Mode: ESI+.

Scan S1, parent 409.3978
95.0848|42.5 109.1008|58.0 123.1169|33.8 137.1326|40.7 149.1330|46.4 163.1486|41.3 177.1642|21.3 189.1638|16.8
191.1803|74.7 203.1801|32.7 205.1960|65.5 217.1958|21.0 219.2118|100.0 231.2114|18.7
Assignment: No confident match or formula. RT 1085 s.

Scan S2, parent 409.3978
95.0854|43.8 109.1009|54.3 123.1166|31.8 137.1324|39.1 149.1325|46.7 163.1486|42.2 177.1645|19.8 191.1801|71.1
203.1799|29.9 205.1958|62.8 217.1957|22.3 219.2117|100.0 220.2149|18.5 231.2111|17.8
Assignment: No annotation. RT 1086 s.

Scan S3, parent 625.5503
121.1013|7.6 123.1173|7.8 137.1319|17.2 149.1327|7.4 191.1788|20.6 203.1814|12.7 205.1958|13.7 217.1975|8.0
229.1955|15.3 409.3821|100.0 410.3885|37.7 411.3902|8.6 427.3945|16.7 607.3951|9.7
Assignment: By mass alone: 123.1173 C9H15+. RT 1067 s.

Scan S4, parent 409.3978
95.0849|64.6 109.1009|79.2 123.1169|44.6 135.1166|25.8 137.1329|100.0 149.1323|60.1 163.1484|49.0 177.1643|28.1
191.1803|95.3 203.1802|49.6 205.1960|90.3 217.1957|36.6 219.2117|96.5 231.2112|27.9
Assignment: By mass alone: 137.1329 C10H17+. RT 1072 s.

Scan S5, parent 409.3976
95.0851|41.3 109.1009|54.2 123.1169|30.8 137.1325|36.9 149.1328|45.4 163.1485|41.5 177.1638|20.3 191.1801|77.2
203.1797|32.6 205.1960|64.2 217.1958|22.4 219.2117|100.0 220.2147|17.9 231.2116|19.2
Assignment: Not annotated. RT 1087 s.

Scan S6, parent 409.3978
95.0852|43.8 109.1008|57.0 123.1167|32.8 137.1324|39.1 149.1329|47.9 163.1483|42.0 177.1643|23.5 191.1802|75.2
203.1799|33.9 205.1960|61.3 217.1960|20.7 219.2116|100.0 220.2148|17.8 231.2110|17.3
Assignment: Unknown. RT 1088 s.

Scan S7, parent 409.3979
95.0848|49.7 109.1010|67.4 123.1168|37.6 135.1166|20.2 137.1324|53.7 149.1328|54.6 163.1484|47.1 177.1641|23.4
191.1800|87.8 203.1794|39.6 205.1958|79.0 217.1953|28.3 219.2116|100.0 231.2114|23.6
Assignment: Unknown. RT 1084 s.

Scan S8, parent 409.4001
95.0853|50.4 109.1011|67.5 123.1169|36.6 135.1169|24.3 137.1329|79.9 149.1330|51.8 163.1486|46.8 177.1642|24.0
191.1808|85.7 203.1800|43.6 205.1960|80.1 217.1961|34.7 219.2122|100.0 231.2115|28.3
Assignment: Candidate ion formulas, none certain: C27H53O2+ (score 0.34, explains 82%). By mass alone: 137.1329 C10H17+. RT 1078 s.

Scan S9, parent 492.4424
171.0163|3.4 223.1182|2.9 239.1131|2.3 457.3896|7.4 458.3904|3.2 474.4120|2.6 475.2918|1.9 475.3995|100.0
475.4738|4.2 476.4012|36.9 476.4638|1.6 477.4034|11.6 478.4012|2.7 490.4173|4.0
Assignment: Ion formula C31H58NO3+; adduct and structure open. This scan alone may not settle the call. RT 1080 s.

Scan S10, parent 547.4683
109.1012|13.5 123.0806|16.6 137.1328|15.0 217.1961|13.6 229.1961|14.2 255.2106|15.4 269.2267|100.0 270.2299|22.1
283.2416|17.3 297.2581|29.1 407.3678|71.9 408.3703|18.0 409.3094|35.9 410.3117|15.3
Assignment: By mass alone: 137.1328 C10H17+. RT 1079 s.

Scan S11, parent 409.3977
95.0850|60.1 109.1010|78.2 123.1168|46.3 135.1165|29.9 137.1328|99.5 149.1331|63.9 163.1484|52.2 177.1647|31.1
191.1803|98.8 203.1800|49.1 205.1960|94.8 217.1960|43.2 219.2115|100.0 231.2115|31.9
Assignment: By mass alone: 137.1328 C10H17+. RT 1071 s.

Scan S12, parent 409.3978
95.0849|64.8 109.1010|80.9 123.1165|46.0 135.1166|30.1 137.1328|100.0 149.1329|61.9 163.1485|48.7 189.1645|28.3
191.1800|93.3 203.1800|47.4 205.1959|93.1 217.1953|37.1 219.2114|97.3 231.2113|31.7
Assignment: By mass alone: 137.1328 C10H17+. RT 1074 s.

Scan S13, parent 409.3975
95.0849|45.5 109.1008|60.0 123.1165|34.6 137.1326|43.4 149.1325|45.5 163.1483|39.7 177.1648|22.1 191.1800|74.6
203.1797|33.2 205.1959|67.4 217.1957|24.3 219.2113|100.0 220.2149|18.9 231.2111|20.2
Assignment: Unassigned. RT 1085 s.

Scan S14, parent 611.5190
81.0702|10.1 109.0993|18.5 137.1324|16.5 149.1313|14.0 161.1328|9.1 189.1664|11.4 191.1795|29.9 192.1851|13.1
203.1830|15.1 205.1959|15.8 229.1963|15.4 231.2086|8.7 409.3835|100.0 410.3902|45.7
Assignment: Candidate ion formulas, none certain: C41H71OS+ (score 0.15, explains 96%). RT 1071 s.

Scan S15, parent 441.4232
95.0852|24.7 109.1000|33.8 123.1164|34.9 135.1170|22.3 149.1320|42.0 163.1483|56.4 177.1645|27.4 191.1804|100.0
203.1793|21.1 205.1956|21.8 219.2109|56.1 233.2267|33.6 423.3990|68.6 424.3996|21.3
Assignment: Not annotated. RT 1075 s.

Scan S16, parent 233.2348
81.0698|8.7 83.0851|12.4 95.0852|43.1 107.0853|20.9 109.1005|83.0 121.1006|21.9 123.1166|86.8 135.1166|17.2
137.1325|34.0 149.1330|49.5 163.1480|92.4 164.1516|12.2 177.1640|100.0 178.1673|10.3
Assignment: Unassigned. RT 1078 s.

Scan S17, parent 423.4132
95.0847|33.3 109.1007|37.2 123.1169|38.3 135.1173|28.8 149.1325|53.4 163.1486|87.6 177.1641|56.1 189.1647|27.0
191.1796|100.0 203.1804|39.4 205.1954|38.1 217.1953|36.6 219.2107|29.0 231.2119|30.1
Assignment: By mass alone: 135.1173 C10H15+. RT 1077 s.

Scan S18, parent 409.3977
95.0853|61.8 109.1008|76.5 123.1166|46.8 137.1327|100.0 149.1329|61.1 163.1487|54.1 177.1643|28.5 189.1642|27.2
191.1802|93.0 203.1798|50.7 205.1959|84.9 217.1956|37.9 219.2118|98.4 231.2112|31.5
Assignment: By mass alone: 137.1327 C10H17+. RT 1072 s.

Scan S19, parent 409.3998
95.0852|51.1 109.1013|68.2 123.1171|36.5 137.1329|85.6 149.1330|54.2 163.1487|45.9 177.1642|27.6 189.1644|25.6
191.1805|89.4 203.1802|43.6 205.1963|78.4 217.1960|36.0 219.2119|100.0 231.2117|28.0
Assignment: Candidate ion formulas, none certain: C27H53O2+ (score 0.31, explains 82%). By mass alone: 137.1329 C10H17+, 123.1171 C9H15+. RT 1077 s.

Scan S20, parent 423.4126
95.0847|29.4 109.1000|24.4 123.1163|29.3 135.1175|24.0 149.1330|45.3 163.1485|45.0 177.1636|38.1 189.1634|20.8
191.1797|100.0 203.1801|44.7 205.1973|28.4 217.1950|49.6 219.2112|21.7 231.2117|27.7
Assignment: By mass alone: 135.1175 C10H15+. RT 1081 s.

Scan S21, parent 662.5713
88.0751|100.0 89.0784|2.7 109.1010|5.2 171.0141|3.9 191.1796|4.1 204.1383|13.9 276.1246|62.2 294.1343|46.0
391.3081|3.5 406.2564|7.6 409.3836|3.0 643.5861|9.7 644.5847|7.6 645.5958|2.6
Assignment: Candidate ion formulas, none certain: C41H76NO5+ (score 0.44, explains 74%). By mass alone: 88.0751 C4H10NO+. RT 1074 s.

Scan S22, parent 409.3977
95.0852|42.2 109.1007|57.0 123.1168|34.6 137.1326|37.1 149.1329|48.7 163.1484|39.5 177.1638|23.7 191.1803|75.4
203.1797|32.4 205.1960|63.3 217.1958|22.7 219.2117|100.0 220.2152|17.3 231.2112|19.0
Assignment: No confident match or formula. RT 1089 s.

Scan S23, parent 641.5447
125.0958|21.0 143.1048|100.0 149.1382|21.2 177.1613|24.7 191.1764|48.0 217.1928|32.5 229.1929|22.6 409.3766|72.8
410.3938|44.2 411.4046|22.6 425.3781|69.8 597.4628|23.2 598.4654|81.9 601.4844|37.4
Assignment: Not annotated. RT 1083 s.

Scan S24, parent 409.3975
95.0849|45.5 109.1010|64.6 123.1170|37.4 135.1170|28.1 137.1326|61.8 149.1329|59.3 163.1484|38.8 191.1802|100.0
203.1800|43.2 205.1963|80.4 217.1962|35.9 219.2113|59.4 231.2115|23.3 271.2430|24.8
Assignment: Unknown. RT 1068 s.

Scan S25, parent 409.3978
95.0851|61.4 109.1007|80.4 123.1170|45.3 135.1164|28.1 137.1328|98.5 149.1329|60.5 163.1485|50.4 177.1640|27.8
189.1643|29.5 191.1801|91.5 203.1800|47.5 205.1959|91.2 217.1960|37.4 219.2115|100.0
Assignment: By mass alone: 137.1328 C10H17+. RT 1073 s.

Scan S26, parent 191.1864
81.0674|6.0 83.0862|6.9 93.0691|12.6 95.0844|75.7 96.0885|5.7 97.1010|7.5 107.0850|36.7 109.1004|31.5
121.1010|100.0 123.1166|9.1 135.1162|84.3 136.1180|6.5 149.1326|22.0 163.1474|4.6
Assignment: No annotation. RT 1077 s.

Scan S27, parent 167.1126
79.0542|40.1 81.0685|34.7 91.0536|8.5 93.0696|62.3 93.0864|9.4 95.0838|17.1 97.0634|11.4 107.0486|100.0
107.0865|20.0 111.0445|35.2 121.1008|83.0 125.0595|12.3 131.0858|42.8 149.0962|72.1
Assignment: No annotation. RT 1080 s.

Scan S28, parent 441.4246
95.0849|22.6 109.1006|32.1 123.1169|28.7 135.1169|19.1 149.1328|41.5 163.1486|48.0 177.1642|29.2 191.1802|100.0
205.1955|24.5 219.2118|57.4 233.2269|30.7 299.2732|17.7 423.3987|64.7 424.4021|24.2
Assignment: No confident match or formula. RT 1077 s.

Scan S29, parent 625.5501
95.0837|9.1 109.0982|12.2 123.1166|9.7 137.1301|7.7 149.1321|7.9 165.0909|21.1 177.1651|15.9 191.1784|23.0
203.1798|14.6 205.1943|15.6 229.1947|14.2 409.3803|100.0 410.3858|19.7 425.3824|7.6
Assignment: Candidate ion formulas, none certain: C37H73N2O5+ (score 0.29, explains 85%). RT 1084 s.

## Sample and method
Source: Euphorbia globosa
Instrument: Maxis II q-TOF
Preparation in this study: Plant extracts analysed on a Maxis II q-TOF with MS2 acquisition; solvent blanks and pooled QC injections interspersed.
Data set: Various plant parts
Repository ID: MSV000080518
